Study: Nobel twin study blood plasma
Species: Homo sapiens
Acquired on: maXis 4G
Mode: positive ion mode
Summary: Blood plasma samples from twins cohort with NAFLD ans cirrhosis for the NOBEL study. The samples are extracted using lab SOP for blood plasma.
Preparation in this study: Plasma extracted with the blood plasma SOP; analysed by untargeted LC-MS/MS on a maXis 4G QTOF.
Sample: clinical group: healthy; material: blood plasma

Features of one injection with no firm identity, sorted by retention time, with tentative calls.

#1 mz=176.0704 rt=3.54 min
84.9631; 4
110.9743; 4
115.9578; 3
116.9695; 4
121.0333; 4
121.0988; 4
122.0312; 5
124.0443; 5
124.9998; 8
130.0656; 100 <C9H8N+ indolylmethyl (quinolinium)>
131.0509; 6
131.0697; 3
146.0617; 3
148.0704; 3
151.9431; 3
164.0367; 4
164.9953; 3
176.0704; 60 <C10H10NO2+ precursor>
-> Likely Indole-3-acetic acid, O=C(O)Cc1c[nH]c2ccccc12 (C10H9NO2, [M+H]+). A better scan would help confirm this. Confidence 0.77.
Ranked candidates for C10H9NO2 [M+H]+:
- Indole-3-acetic acid, O=C(O)Cc1c[nH]c2ccccc12: 0.77
- something else: 0.23

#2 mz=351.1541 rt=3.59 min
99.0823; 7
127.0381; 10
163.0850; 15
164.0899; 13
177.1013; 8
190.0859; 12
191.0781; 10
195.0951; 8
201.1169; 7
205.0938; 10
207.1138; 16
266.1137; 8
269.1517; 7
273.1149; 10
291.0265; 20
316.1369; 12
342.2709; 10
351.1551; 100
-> Ion formula probably C17H23N2O6+. A better scan would help confirm this.

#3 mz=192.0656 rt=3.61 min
94.0644; 18 <C6H8N+ (C4H2O3 lost)>
99.0083; 14 <C4H3O3+ (C6H7N lost)>
104.0496; 8 <C7H6N+ (C3H4O3 lost)>
118.0617; 3
123.0621; 2
132.0446; 11 <C8H6NO+ (C2H4O2 lost)>
136.0753; 3
146.0598; 100 <C9H8NO+ (CH2O2 lost)>
147.0637; 11
149.0129; 3
150.0553; 30 <C8H8NO2+ (C2H2O lost)>
150.0902; 4
158.0393; 3
164.0711; 8 <C9H10NO2+ (CO lost)>
171.0551; 3
174.0558; 31
175.0615; 4
192.0657; 43 <C10H10NO3+ precursor>
-> Ion C10H10NO3+, likely [M+H]+ of C10H9NO3; structure open. Confidence 0.86.

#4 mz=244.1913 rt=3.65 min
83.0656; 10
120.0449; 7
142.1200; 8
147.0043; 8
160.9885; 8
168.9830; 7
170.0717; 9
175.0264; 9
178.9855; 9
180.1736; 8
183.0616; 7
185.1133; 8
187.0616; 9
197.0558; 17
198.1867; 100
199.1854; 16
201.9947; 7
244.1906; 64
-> Composition C13H26NO3+; not identified further. A better scan would help confirm this.

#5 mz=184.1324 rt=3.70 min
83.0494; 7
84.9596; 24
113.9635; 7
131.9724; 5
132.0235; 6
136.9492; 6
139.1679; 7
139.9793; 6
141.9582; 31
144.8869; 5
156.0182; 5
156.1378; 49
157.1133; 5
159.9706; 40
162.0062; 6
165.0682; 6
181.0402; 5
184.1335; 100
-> Ion formula probably C10H18NO2+. A better scan would help confirm this.

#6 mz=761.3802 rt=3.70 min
138.0122; 15
184.0710; 15 <C7H10N3O3+>
246.0889; 22
247.0768; 12 <C5H15N2O9+>
257.9590; 14
270.1048; 21 <C6H16N5O7+>
287.1283; 25
332.1321; 22
390.0989; 16
434.2039; 100 <C20H28N5O6+>
435.1501; 13 <C19H23N4O8+>
435.2152; 28
436.2202; 19
459.9441; 13
507.0236; 17
533.2784; 13
597.1939; 13
626.9968; 16
-> Ion formula probably C35H53N8O11+. A better scan would help confirm this. Confidence 0.75.

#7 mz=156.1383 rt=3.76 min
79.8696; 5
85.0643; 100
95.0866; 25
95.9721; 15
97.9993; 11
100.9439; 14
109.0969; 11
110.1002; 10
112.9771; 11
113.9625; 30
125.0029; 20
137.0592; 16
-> Ion formula probably C9H18NO+.

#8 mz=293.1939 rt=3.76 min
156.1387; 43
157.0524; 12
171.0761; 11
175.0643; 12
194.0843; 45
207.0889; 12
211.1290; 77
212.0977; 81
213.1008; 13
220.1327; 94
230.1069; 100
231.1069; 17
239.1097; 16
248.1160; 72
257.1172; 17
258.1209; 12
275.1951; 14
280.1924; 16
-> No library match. No confident formula. Low-mass fragments fit 156.1387 C9H18NO+.
